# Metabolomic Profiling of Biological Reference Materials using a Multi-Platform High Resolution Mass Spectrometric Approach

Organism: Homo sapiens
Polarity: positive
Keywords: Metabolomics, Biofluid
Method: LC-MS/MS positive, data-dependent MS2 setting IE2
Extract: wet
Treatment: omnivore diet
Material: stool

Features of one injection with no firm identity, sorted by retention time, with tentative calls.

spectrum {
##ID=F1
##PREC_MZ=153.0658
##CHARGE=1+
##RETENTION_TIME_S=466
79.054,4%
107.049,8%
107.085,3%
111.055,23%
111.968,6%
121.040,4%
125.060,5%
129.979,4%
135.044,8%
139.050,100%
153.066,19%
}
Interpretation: Tentatively methyl 5-aminopyridine-2-carboxylate, COC(=O)c1ccc(N)cn1 (C7H8N2O2, [M+H]+). Class: Pyridines and derivatives. Estimated probability 0.53.
Possible structures for C7H8N2O2 [M+H]+ (probability): methyl 5-aminopyridine-2-carboxylate, COC(=O)c1ccc(N)cn1 (53%) | none of these (47%)
Peak assignments: 111.055 C5H7N2O+ loss of C2H2O | 121.040 C6H5N2O+ loss of CH4O | 139.050 C6H7N2O2+ loss of CH2 | 153.066 precursor

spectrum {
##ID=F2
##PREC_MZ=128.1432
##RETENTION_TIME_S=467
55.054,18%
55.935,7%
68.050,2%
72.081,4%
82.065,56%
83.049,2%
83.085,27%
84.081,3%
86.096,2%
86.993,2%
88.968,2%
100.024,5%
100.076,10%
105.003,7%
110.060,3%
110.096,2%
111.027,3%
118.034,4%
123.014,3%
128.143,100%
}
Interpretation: Composition C8H18N+; not identified further.

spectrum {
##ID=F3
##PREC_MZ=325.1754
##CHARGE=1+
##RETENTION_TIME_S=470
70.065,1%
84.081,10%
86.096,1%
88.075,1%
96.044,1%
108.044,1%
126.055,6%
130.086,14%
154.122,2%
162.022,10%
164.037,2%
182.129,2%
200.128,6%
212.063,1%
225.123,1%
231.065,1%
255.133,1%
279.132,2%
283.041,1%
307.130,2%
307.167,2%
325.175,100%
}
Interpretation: Ion formula probably C16H25N2O5+. This spectrum alone may not be enough to confirm it. Estimated probability 0.73.
Peak assignments: 70.065 C4H8N+ | 84.081 C5H10N+ | 86.096 C5H12N+ | 88.075 C4H10NO+ | 96.044 C5H6NO+ | 108.044 C6H6NO+ | 126.055 C6H8NO2+ | 130.086 C6H12NO2+ | 154.122 C9H16NO+ | 200.128 C10H18NO3+ | 225.123 C11H17N2O3+ | 255.133 C12H19N2O4+ loss of C4H6O | 325.175 precursor

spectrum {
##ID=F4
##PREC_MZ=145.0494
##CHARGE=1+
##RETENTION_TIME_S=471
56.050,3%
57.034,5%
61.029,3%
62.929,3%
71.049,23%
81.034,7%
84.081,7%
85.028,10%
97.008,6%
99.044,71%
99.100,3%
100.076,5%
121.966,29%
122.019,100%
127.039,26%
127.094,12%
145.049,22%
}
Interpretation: Composition C6H9O4+; not identified further. A better scan would help confirm this.

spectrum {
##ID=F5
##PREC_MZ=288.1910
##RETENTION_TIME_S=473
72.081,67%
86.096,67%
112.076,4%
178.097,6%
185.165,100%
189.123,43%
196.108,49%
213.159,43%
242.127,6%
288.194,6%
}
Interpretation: [M+H]+ of C13H25N3O4; a weak lead is Ile-Val-Gly, CCC(C)C(N)C(=O)NC(C(=O)NCC(=O)O)C(C)C or something close to it. Estimated probability 0.51.
Possible structures for C13H25N3O4 [M+H]+ (probability): Ile-Val-Gly, CCC(C)C(N)C(=O)NC(C(=O)NCC(=O)O)C(C)C (43%) | Val-Ile-Gly, CCC(C)C(NC(=O)C(N)C(C)C)C(=O)NCC(=O)O (4%) | none of these (53%)
Peak assignments: 72.081 C4H10N+ | 86.096 C5H12N+ | 185.165 C10H21N2O+ | 189.123 C8H17N2O3+ loss of C5H9NO | 213.159 C11H21N2O2+ loss of C2H5NO2 | 288.194 precursor

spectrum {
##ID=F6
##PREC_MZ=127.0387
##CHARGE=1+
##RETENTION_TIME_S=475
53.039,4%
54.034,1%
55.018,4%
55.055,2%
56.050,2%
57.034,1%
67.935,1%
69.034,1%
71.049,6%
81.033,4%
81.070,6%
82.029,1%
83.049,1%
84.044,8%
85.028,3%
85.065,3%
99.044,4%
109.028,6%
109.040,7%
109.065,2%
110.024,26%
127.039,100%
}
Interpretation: Composition C6H7O3+; not identified further.

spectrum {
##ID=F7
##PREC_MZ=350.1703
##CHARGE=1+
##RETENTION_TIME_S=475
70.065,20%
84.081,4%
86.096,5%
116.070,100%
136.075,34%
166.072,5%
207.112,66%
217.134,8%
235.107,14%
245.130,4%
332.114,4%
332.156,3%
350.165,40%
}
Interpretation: [M+H]+ of C17H23N3O5; probably Ala-Tyr-Pro, CC(N)C(=O)NC(Cc1ccc(O)cc1)C(=O)N1CCCC1C(=O)O or a near isomer. Estimated probability 0.72.
Possible structures for C17H23N3O5 [M+H]+ (probability): Ala-Tyr-Pro, CC(N)C(=O)NC(Cc1ccc(O)cc1)C(=O)N1CCCC1C(=O)O (72%) | none of these (28%)
Peak assignments: 70.065 C4H8N+ | 86.096 C5H12N+ | 116.070 C5H10NO2+ | 136.075 C8H10NO+ | 207.112 C11H15N2O2+ | 217.134 C13H17N2O+ | 235.107 C12H15N2O3+

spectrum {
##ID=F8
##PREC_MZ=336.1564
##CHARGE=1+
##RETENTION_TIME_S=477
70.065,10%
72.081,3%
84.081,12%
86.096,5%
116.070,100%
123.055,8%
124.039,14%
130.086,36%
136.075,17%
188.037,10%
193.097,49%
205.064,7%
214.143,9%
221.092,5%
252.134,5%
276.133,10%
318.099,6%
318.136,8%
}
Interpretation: [M+H]+ of C16H21N3O5; a weak lead is Gly-Tyr-Pro, NCC(=O)NC(Cc1ccc(O)cc1)C(=O)N1CCCC1C(=O)O or something close to it. Estimated probability 0.69.
Possible structures for C16H21N3O5 [M+H]+ (probability): Gly-Tyr-Pro, NCC(=O)NC(Cc1ccc(O)cc1)C(=O)N1CCCC1C(=O)O (69%) | none of these (31%)
Peak assignments: 70.065 C4H8N+ | 84.081 C5H10N+ | 86.096 C5H12N+ | 116.070 C5H10NO2+ | 123.055 C6H7N2O+ | 124.039 C6H6NO2+ | 130.086 C6H12NO2+ | 136.075 C8H10NO+ | 193.097 C10H13N2O2+ | 205.064 C15H9O+ | 221.092 C11H13N2O3+ | 252.134 C12H18N3O3+ loss of C4H4O2 | 276.133 C14H18N3O3+ loss of C2H4O2

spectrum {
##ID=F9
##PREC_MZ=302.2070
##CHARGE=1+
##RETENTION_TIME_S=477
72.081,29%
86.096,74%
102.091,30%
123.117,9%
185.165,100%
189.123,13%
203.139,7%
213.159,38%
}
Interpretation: [M+H]+ of C14H27N3O4; a weak lead is Ile-Val-Ala, CCC(C)C(N)C(=O)NC(C(=O)NC(C)C(=O)O)C(C)C or something close to it. Estimated probability 0.51.
Possible structures for C14H27N3O4 [M+H]+ (probability): Ile-Val-Ala, CCC(C)C(N)C(=O)NC(C(=O)NC(C)C(=O)O)C(C)C (24%) | Val-Ile-Ala, CCC(C)C(NC(=O)C(N)C(C)C)C(=O)NC(C)C(=O)O (4%) | Leu-Val-Ala, CC(C)CC(N)C(=O)NC(C(=O)NC(C)C(=O)O)C(C)C (3%) | none of these (69%)
Peak assignments: 72.081 C4H10N+ | 86.096 C5H12N+ | 102.091 C5H12NO+ | 123.117 C9H15+ | 185.165 C10H21N2O+ | 189.123 C8H17N2O3+ | 203.139 C9H19N2O3+ loss of C5H9NO | 213.159 C11H21N2O2+ loss of C3H7NO2

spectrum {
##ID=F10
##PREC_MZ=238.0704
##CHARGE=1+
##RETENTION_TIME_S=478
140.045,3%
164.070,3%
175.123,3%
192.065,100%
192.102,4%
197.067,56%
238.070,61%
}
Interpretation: C11H12NO5+; most likely C11H11NO5 as [M+H]+. No structure assigned. Estimated probability 0.74.
Peak assignments: 192.065 C10H10NO3+ loss of CH2O2 | 238.070 precursor

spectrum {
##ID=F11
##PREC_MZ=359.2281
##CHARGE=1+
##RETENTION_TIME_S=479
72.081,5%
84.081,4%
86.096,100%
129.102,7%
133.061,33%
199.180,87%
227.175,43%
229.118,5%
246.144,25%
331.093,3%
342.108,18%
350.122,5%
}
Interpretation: [M+H]+ of C16H30N4O5; a weak lead is Ile-Leu-Asn, CCC(C)C(N)C(=O)NC(CC(C)C)C(=O)NC(CC(N)=O)C(=O)O or something close to it. Estimated probability 0.51.
Possible structures for C16H30N4O5 [M+H]+ (probability): Ile-Leu-Asn, CCC(C)C(N)C(=O)NC(CC(C)C)C(=O)NC(CC(N)=O)C(=O)O (11%) | Leu-Leu-Asn, CC(C)CC(N)C(=O)NC(CC(C)C)C(=O)NC(CC(N)=O)C(=O)O (6%) | Leu-Ile-Asn, CCC(C)C(NC(=O)C(N)CC(C)C)C(=O)NC(CC(N)=O)C(=O)O (5%) | Ile-Ile-Asn, CCC(C)C(N)C(=O)NC(C(=O)NC(CC(N)=O)C(=O)O)C(C)CC (5%) | none of these (73%)
Peak assignments: 72.081 C4H10N+ | 84.081 C5H10N+ | 86.096 C5H12N+ | 129.102 C6H13N2O+ | 133.061 C4H9N2O3+ | 199.180 C11H23N2O+ | 227.175 C12H23N2O2+ | 229.118 C10H17N2O4+ | 246.144 C10H20N3O4+

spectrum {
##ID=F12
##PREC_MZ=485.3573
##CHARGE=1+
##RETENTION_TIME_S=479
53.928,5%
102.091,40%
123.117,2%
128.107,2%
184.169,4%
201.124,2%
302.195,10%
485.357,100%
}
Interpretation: Likely CC1(C)CC(OC(=O)CCC(=O)OC2CC(C)(C)N(CCO)C(C)(C)C2)CC(C)(C)N1CCO (C26H48N2O6, [M+H]+). Estimated probability 0.71.
Possible structures for C26H48N2O6 [M+H]+ (probability): CC1(C)CC(OC(=O)CCC(=O)OC2CC(C)(C)N(CCO)C(C)(C)C2)CC(C)(C)N1CCO (71%) | CCON1C(C)(C)CC(OC(=O)CCC(=O)OC2CC(C)(C)N(OCC)C(C)(C)C2)CC1(C)C (4%) | none of these (25%)
Peak assignments: 102.091 C5H12NO+ | 123.117 C9H15+ | 128.107 C7H14NO+ | 184.169 C11H22NO+ (piece *C1CC(C)(C)N(CCO)C(C)(C)C1) | 201.124 C9H17N2O3+ | 302.195 C15H28NO5+ (piece *OC(=O)CCC(=O)OC1CC(C)(C)N(CCO)C(C)(C)C1) | 485.357 precursor

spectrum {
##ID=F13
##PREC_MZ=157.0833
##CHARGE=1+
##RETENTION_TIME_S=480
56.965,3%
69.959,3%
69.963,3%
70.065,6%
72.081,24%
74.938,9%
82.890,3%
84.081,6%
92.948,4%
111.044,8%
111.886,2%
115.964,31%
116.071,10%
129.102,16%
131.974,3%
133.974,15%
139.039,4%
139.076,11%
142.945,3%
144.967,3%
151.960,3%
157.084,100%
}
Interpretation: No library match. No formula scored well. Fragments with one fitting formula: 116.071 C5H10NO2+, 111.044 C6H7O2+, 84.081 C5H10N+. Often a marker: 84.081 (lysine or pipecolate immonium); isomers are possible.

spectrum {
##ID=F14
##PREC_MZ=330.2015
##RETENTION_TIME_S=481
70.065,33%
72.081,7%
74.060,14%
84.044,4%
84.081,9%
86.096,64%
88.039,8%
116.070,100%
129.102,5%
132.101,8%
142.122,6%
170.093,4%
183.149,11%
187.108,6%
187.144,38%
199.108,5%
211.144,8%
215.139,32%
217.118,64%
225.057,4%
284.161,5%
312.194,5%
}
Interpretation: [M+H]+ of C15H27N3O5; a weak lead is Ile-Thr-Pro, CCC(C)C(N)C(=O)NC(C(=O)N1CCCC1C(=O)O)C(C)O or something close to it. Estimated probability 0.52.
Possible structures for C15H27N3O5 [M+H]+ (probability): Ile-Thr-Pro, CCC(C)C(N)C(=O)NC(C(=O)N1CCCC1C(=O)O)C(C)O (25%) | Leu-Thr-Pro, CC(C)CC(N)C(=O)NC(C(=O)N1CCCC1C(=O)O)C(C)O (13%) | none of these (62%)
Peak assignments: 70.065 C4H8N+ | 72.081 C4H10N+ | 74.060 C3H8NO+ | 84.044 C4H6NO+ | 84.081 C5H10N+ | 86.096 C5H12N+ | 88.039 C3H6NO2+ | 116.070 C5H10NO2+ | 129.102 C6H13N2O+ | 132.101 C6H14NO2+ | 142.122 C8H16NO+ | 170.093 C7H12N3O2+ | 183.149 C10H19N2O+ | 187.108 C8H15N2O3+ | 187.144 C9H19N2O2+ | 199.108 C9H15N2O3+ | 211.144 C11H19N2O2+ | 215.139 C10H19N2O3+ | 217.118 C9H17N2O4+ | 284.161 C13H22N3O4+ loss of C2H6O

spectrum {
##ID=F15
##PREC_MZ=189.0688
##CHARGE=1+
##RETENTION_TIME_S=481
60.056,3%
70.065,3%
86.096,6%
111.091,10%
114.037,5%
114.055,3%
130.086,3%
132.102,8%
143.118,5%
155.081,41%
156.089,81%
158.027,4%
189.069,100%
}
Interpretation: Ion formula probably C7H13N2O2S+. Estimated probability 0.57.
Peak assignments: 86.096 C5H12N+ | 111.091 C6H11N2+ loss of CH2O2S | 114.037 C5H8NS+ loss of C2H5NO2 | 114.055 C5H8NO2+ loss of C2H5NS | 155.081 C7H11N2O2+ loss of H2S | 158.027 C6H8NO2S+ loss of CH5N | 189.069 precursor

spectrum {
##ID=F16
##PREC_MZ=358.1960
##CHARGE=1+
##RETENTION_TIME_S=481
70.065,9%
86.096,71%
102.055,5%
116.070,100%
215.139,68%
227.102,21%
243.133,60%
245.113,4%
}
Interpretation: [M+H]+ of C16H27N3O6; a weak lead is Ile-Glu-Pro, CCC(C)C(N)C(=O)NC(CCC(=O)O)C(=O)N1CCCC1C(=O)O or something close to it. Estimated probability 0.52.
Possible structures for C16H27N3O6 [M+H]+ (probability): Ile-Glu-Pro, CCC(C)C(N)C(=O)NC(CCC(=O)O)C(=O)N1CCCC1C(=O)O (26%) | Leu-Glu-Pro, CC(C)CC(N)C(=O)NC(CCC(=O)O)C(=O)N1CCCC1C(=O)O (8%) | none of these (66%)
Peak assignments: 70.065 C4H8N+ | 86.096 C5H12N+ | 102.055 C4H8NO2+ | 116.070 C5H10NO2+ | 215.139 C10H19N2O3+ | 227.102 C10H15N2O4+ | 243.133 C11H19N2O4+

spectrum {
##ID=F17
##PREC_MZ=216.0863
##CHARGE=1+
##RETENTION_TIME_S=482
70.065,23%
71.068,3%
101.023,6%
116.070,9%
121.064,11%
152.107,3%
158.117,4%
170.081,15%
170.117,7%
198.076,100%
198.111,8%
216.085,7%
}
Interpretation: Likely Succinyl-L-proline, O=C(O)CCC(=O)N1CCCC1C(=O)O (C9H13NO5, [M+H]+). Estimated probability 0.78.
Possible structures for C9H13NO5 [M+H]+ (probability): Succinyl-L-proline, O=C(O)CCC(=O)N1CCCC1C(=O)O (78%) | none of these (22%)
Peak assignments: 70.065 C4H8N+ pyrrolinium (proline/pyrrolidine immonium) | 101.023 C4H5O3+ (piece *C(=O)CCC(=O)O) | 116.070 C5H10NO2+ (piece *N1CCCC1C(=O)O) | 121.064 C8H9O+ loss of CH5NO4 | 170.081 C8H12NO3+ loss of CH2O2 | 198.076 C9H12NO4+ loss of H2O | 216.085 precursor

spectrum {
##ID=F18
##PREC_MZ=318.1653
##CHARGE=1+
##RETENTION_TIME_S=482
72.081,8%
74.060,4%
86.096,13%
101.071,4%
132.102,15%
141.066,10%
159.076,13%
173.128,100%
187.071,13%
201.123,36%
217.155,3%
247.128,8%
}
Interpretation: C13H24N3O6+; most likely C13H23N3O6 as [M+H]+. No structure assigned. A better scan would help confirm this. Estimated probability 0.92.
Possible structures for C13H23N3O6 [M+H]+ (probability): Asp-Ala-Leu, CC(C)CC(NC(=O)C(C)NC(=O)C(N)CC(=O)O)C(=O)O (16%) | Asp-Ala-Ile, CCC(C)C(NC(=O)C(C)NC(=O)C(N)CC(=O)O)C(=O)O (10%) | none of these (74%)
Peak assignments: 72.081 C4H10N+ | 86.096 C5H12N+ | 101.071 C4H9N2O+ | 132.102 C6H14NO2+ | 141.066 C6H9N2O2+ | 159.076 C6H11N2O3+ | 173.128 C8H17N2O2+ | 187.071 C7H11N2O4+ | 201.123 C9H17N2O3+ | 247.128 C10H19N2O5+ loss of C3H5NO

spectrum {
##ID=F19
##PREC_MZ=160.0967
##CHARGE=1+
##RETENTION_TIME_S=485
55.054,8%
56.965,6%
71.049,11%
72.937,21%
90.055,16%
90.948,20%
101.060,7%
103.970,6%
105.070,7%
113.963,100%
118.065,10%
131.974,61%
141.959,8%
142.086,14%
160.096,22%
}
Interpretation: C7H14NO3+; most likely C7H13NO3 as [M+H]+. No structure assigned.

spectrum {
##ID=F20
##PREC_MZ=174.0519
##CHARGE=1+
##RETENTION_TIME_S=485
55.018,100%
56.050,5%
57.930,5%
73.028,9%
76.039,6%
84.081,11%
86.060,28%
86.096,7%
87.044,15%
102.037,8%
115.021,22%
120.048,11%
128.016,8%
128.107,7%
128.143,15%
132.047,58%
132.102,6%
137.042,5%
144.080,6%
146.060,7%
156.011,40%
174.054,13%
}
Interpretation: Ion formula probably C10H8NO2+.

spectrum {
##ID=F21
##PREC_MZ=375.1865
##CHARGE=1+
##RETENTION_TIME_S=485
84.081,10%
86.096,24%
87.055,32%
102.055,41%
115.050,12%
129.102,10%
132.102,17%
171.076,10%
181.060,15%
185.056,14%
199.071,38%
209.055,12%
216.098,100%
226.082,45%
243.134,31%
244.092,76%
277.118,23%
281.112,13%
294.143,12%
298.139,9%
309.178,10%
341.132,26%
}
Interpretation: [M+H]+ of C15H26N4O7; a weak lead is Asn-Glu-Ile, CCC(C)C(NC(=O)C(CCC(=O)O)NC(=O)C(N)CC(N)=O)C(=O)O or something close to it. Estimated probability 0.52.
Possible structures for C15H26N4O7 [M+H]+ (probability): Asn-Glu-Ile, CCC(C)C(NC(=O)C(CCC(=O)O)NC(=O)C(N)CC(N)=O)C(=O)O (34%) | Asn-Glu-Leu, CC(C)CC(NC(=O)C(CCC(=O)O)NC(=O)C(N)CC(N)=O)C(=O)O (3%) | none of these (63%)
Peak assignments: 84.081 C5H10N+ | 86.096 C5H12N+ | 87.055 C3H7N2O+ | 102.055 C4H8NO2+ | 115.050 C4H7N2O2+ | 129.102 C6H13N2O+ | 132.102 C6H14NO2+ | 171.076 C7H11N2O3+ | 181.060 C8H9N2O3+ | 185.056 C7H9N2O4+ | 199.071 C8H11N2O4+ | 216.098 C8H14N3O4+ | 226.082 C9H12N3O4+ | 243.134 C11H19N2O4+ | 244.092 C9H14N3O5+ | 277.118 C14H17N2O4+ loss of CH10N2O3 | 281.112 C13H17N2O5+ loss of C2H10N2O2 | 298.139 C13H20N3O5+ loss of C2H7NO2

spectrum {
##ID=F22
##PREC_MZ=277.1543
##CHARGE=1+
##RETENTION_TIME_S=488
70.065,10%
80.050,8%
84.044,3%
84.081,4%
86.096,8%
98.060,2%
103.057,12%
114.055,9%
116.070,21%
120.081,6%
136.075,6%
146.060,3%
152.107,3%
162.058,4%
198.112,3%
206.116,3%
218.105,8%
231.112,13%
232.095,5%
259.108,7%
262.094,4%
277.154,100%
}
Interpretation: Ion formula probably C15H21N2O3+. Another ion of the same compound would help confirm this. Estimated probability 0.82.
Peak assignments: 70.065 C4H8N+ | 80.050 C5H6N+ | 84.044 C4H6NO+ | 84.081 C5H10N+ | 86.096 C5H12N+ | 98.060 C5H8NO+ | 114.055 C5H8NO2+ | 116.070 C5H10NO2+ | 120.081 C8H10N+ | 136.075 C8H10NO+ | 146.060 C9H8NO+ | 152.107 C9H14NO+ | 198.112 C10H16NO3+ loss of C5H5N | 206.116 C12H16NO2+ loss of C3H5NO | 218.105 C12H14N2O2+• | 231.112 C13H15N2O2+ loss of C2H6O | 277.154 precursor
